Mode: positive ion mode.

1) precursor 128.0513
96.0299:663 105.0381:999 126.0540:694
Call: Tentative composition C6H10NS+. This scan alone may not settle the call. Some main peaks are unassigned, so the spectrum may be mixed. RT 1.0 min.

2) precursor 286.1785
101.0583:151[C5H9O2+ loss of C13H15N] 112.1135:91[C7H14N+ loss of C11H10O2] 116.0731:98 129.0620:148 130.0513:94 141.0653:94 145.0844:97 151.0914:94 154.0732:178 158.1181:105[C8H16NO2+ loss of C10H8] 223.1527:219 269.1549:999[C18H21O2+ loss of NH3] 270.1295:150 270.1681:155
Call: Tentative composition C18H24NO2+. This scan alone may not settle the call. RT 1.2 min.
Possible structures for C18H20O2 [M+NH4]+ (probability): Equilin, CC12CCC3C(=CCc4cc(O)ccc43)C1CCC2=O: 0.14 | not listed: 0.86

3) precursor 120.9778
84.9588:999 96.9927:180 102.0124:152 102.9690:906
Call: Reads as inorganic or metal-containing ion. This scan alone may not settle the call. RT 1.2 min.

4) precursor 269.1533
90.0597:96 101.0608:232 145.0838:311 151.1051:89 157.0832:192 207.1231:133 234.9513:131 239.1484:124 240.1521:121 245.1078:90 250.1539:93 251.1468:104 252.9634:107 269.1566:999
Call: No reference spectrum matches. No confident formula. RT 1.4 min.

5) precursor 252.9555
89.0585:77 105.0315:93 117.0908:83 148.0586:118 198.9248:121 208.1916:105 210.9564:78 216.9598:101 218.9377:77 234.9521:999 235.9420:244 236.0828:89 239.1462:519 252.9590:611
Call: Reads as inorganic or metal-containing ion. This scan alone may not settle the call. RT 1.7 min.

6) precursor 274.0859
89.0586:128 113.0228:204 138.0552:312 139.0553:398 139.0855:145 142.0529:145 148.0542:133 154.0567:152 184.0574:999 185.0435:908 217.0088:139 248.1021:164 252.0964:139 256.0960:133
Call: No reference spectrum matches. Candidate ion formulas, none certain: C10H16N3O4S+ 0.09. Fragments with one fitting formula: 89.0586 C4H9O2+. RT 1.8 min.

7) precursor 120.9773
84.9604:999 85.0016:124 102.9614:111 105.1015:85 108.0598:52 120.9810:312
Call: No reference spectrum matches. No confident formula. Mass differences fit HCl to 85.0016. RT 1.9 min.

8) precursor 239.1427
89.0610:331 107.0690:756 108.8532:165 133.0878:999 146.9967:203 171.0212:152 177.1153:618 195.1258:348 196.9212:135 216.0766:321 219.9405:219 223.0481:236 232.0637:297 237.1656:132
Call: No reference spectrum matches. No confident formula. Fragments with one fitting formula: 107.0690 C4H11O3+, 89.0610 C4H9O2+. RT 2.0 min.

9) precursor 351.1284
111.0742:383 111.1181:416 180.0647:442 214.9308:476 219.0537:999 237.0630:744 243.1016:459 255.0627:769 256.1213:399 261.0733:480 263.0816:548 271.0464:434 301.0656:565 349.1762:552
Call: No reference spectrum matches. No confident formula. Fragments with one fitting formula: 111.1181 C8H15+. RT 2.0 min.

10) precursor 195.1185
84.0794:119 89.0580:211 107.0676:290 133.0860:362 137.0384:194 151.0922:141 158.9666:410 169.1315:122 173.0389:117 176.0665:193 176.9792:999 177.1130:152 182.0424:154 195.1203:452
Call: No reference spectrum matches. No confident formula. Fragments with one fitting formula: 84.0794 C5H10N+. RT 2.0 min.

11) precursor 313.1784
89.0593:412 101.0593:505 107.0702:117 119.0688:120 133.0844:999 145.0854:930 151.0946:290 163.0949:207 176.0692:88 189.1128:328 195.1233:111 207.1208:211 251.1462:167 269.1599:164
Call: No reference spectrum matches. No confident formula. Fragments with one fitting formula: 119.0688 C5H11O3+, 89.0593 C4H9O2+. RT 2.0 min.

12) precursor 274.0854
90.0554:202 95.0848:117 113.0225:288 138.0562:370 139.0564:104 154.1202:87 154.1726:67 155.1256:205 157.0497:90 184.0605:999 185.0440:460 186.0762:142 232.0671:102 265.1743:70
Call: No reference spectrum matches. Candidate ion formulas, none certain: C11H17NO5P+ 0.67; C10H16N3O4S+ 0.32. Top candidate: [M+H]+ of C11H16NO5P. Assuming C11H17NO5P+: assigned ions: 138.0562 C7H8NO2+, 95.0848 C7H11+, 90.0554 C3H8NO2+. RT 2.2 min.

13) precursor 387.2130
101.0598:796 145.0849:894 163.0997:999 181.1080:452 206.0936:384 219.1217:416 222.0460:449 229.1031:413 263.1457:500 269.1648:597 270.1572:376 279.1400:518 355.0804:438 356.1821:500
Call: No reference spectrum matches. No confident formula. RT 2.2 min.

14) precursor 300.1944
89.0591:105 110.0755:45 147.1072:55 177.1111:187 178.1207:46[C11H16NO+ loss of C8H10O] 236.0669:43 254.0753:52 256.1114:53 277.0736:86 283.1714:999[C19H23O2+ loss of NH3] 283.2329:49 284.1779:120 298.1995:333
Call: Tentative composition C19H26NO2+. This scan alone may not settle the call. RT 2.2 min.

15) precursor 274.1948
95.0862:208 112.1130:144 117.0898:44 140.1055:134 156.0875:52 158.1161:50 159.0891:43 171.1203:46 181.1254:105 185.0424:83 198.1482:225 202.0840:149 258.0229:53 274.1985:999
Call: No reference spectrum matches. No confident formula. Fragments with one fitting formula: 112.1130 C7H14N+, 95.0862 C7H11+. RT 2.4 min.

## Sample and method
Sample origin: Homo sapiens
MS platform: maXis
Preparation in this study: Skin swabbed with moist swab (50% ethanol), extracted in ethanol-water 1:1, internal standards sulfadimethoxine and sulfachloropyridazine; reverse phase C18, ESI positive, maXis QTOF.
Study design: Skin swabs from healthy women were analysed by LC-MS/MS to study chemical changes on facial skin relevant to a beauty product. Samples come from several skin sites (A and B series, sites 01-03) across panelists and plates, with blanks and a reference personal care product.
Material: facial skin swab
Extract: ethanol-water 1:1
Clinical group: healthy
Method: C18 reverse phase, ESI positive, maXis
Study: Shiseido skin samples
